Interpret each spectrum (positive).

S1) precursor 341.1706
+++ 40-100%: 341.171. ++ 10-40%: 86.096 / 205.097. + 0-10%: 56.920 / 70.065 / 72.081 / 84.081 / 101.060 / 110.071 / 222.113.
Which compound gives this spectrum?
Likely formula C16H24N2O6 ([M+H]+, ion C16H25N2O6+). This scan alone may not settle the call. It comes off at 2.2 min.
Peaks: 341.171 = precursor; 205.097 = C11H13N2O2+; 101.060 = C5H9O2+; 86.096 = C5H12N+; 84.081 = C5H10N+; 72.081 = C4H10N+; 70.065 = C4H8N+

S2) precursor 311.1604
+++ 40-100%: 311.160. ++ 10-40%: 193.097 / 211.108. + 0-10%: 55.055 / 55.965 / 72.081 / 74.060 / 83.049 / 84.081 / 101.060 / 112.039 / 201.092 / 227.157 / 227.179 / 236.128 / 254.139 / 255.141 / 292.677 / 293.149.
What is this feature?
Ion formula probably C15H23N2O5+. It comes off at 2.3 min.
Candidates for C15H22N2O5 [M+H]+, with the chance of each: 5-[[3-(4-carboxybutoxy)-2-pyridinyl]amino]pentanoic acid, O=C(O)CCCCNc1ncccc1OCCCCC(=O)O 0.31; O=C(O)CCCCN(CCCCC(=O)O)c1ncccc1O (in silico) 0.03; other 0.66
Peaks: 311.160 = precursor; 293.149 = C15H21N2O4+ (H2O lost); 254.139 = C13H20NO4+ (C2H3NO lost); 236.128 = C13H18NO3+ (C2H5NO2 lost); 211.108 = C10H15N2O3+; 193.097 = C10H13N2O2+; 112.039 = C5H6NO2+; 101.060 = C5H9O2+; 84.081 = C5H10N+; 83.049 = C5H7O+; 74.060 = C3H8NO+; 72.081 = C4H10N+; 55.055 = C4H7+

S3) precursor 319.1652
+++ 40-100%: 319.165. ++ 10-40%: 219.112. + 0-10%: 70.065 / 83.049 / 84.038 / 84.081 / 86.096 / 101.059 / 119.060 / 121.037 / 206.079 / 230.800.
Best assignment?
Ion formula probably C17H23N2O4+. It comes off at 2.3 min.
Candidates for C17H23N2O4 [M]+, with the chance of each: O=C(O)CCCCn1c[n+](CCCCC(=O)O)c2ccccc21 (in silico) 0.15; other 0.85
Peaks: 319.165 = precursor; 219.112 = C12H15N2O2+; 119.060 = C7H7N2+; 101.059 = C5H9O2+; 86.096 = C5H12N+; 84.081 = C5H10N+; 83.049 = C5H7O+; 70.065 = C4H8N+

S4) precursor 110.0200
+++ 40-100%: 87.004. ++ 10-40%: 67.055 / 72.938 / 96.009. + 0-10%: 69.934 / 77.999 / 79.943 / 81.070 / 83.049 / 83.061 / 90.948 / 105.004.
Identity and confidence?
Likely magnesium adduct ion: MgC2H4N3O+. This scan alone may not settle the call. It comes off at 2.0 min.

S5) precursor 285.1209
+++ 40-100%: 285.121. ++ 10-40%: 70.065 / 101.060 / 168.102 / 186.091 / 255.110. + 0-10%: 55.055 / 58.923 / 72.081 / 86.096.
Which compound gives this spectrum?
Likely formula C14H18N2O3 ([M+Na]+, ion C14H18N2NaO3+). This scan alone may not settle the call. It comes off at 2.3 min.
Peaks: 285.121 = precursor; 255.110 = C13H16N2NaO2+ (CH2O lost); 186.091 = C12H12NO+ (C2H6NNaO2 lost); 168.102 = C9H14NO2+; 101.060 = C5H9O2+; 86.096 = C5H12N+; 72.081 = C4H10N+; 70.065 = C4H8N+; 55.055 = C4H7+

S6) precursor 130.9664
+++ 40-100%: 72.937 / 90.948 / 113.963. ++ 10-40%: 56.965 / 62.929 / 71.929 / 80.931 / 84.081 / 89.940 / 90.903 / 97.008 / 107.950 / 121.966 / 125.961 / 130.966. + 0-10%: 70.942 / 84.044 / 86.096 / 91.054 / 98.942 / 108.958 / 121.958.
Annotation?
Likely inorganic or metal-containing ion. It comes off at 2.2 min.

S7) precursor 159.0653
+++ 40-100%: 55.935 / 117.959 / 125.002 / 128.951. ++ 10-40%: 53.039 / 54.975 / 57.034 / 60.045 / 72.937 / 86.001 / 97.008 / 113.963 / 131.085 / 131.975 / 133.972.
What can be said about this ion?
Ion formula probably C7H11O4+. This scan alone may not settle the call. It comes off at 2.2 min.

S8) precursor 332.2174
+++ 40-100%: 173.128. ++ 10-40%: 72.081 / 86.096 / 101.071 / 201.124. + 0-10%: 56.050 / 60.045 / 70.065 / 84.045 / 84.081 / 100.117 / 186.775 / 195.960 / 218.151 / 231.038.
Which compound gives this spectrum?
Likely formula C15H29N3O5 ([M+H]+, ion C15H30N3O5+). It comes off at 2.1 min.
Candidates for C15H29N3O5 [M+H]+, with the chance of each: Thr-Val-Leu, CC(C)CC(NC(=O)C(NC(=O)C(N)C(C)O)C(C)C)C(=O)O 0.21; Thr-Val-Ile, CCC(C)C(NC(=O)C(NC(=O)C(N)C(C)O)C(C)C)C(=O)O 0.09; other 0.70
Peaks: 201.124 = C9H17N2O3+; 173.128 = C8H17N2O2+; 101.071 = C4H9N2O+; 86.096 = C5H12N+; 84.081 = C5H10N+; 84.045 = C4H6NO+; 72.081 = C4H10N+; 70.065 = C4H8N+; 60.045 = C2H6NO+; 56.050 = C3H6N+

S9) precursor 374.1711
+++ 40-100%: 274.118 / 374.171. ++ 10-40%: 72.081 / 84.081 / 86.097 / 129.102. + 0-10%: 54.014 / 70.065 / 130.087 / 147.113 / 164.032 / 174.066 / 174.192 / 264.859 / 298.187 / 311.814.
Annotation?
Ion formula probably C19H24N3O5+. This ion alone may not settle the call. It comes off at 2.2 min.
Peaks: 374.171 = precursor; 274.118 = C14H16N3O3+; 174.066 = C9H8N3O+; 147.113 = C6H15N2O2+; 130.087 = C6H12NO2+; 129.102 = C6H13N2O+; 86.097 = C5H12N+; 84.081 = C5H10N+; 72.081 = C4H10N+; 70.065 = C4H8N+

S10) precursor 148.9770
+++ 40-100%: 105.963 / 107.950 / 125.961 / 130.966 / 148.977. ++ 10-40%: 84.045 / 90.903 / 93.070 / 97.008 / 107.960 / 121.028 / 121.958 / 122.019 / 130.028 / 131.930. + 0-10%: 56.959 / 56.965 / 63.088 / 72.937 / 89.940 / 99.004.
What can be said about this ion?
Likely iron adduct ion: FeC2H7NO3+. This scan alone may not settle the call. It comes off at 2.1 min.

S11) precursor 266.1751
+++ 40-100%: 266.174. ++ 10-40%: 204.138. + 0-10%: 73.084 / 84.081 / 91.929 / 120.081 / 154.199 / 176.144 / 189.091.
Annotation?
Likely formula C15H23NO3 ([M+H]+, ion C15H24NO3+). It comes off at 2.3 min.
Peaks: 266.174 = precursor; 204.138 = C13H18NO+ (C2H6O2 lost); 189.091 = C12H13O2+ (C3H11NO lost); 176.144 = C12H18N+ (C3H6O3 lost); 120.081 = C8H10N+; 84.081 = C5H10N+

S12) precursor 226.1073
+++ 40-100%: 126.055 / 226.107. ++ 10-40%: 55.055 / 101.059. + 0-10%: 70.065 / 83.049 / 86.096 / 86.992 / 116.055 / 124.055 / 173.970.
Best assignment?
Ion formula probably C11H16NO4+. It comes off at 2.1 min.
Candidates for C11H15NO4 [M+H]+, with the chance of each: 5-(3-hydroxy-2-methyl-4-oxo-1-pyridinyl)pentanoic acid, Cc1c(O)c(=O)ccn1CCCCC(=O)O 0.35; other 0.65
Peaks: 226.107 = precursor; 126.055 = C6H8NO2+; 101.059 = C5H9O2+; 86.096 = C5H12N+; 83.049 = C5H7O+; 70.065 = C4H8N+; 55.055 = C4H7+

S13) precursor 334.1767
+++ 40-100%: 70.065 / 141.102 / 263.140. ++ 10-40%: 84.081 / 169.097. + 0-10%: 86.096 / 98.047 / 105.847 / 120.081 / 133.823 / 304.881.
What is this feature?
Likely Ala-Pro-Phe, CC(N)C(=O)N1CCCC1C(=O)NC(Cc1ccccc1)C(=O)O or a close isomer (C17H23N3O4, [M+H]+). Class: Polypeptides. It comes off at 2.3 min.
Candidates for C17H23N3O4 [M+H]+, with the chance of each: Ala-Pro-Phe, CC(N)C(=O)N1CCCC1C(=O)NC(Cc1ccccc1)C(=O)O 0.74; other 0.26
Peaks: 263.140 = C14H19N2O3+ (C3H5NO lost); 169.097 = C8H13N2O2+; 141.102 = C7H13N2O+; 120.081 = C8H10N+; 86.096 = C5H12N+; 84.081 = C5H10N+; 70.065 = C4H8N+

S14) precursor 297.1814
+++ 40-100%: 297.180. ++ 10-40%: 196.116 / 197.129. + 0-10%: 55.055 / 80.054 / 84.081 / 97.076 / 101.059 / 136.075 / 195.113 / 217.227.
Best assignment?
Ion formula probably C15H25N2O4+. This scan alone may not settle the call. It comes off at 2.0 min.
Peaks: 297.180 = precursor; 197.129 = C10H17N2O2+; 195.113 = C10H15N2O2+; 136.075 = C8H10NO+; 101.059 = C5H9O2+; 97.076 = C5H9N2+; 84.081 = C5H10N+; 55.055 = C4H7+

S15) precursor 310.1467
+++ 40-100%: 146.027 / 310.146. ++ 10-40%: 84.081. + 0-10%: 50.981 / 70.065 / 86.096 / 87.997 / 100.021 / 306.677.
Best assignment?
Ion formula probably C16H24NO3S+. This scan alone may not settle the call. It comes off at 2.1 min.
Candidates for C16H23NO3S [M+H]+, with the chance of each: CCC(C)(C)c1ccc(OCC2NC(C(=O)O)CS2)cc1 0.24; Cc1ccc(C(C)(C)C)c(OCC2NC(C(=O)O)CS2)c1 0.07; other 0.69
Peaks: 310.146 = precursor; 146.027 = C5H8NO2S+; 100.021 = C4H6NS+; 86.096 = C5H12N+; 84.081 = C5H10N+; 70.065 = C4H8N+

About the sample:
Source: Rattus
Instrument: Q Exactive
Preparation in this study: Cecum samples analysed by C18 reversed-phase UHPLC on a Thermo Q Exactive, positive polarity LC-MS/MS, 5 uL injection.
Material: cecum
Method: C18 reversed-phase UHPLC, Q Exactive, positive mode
Data set: SEED - Rat Cecum
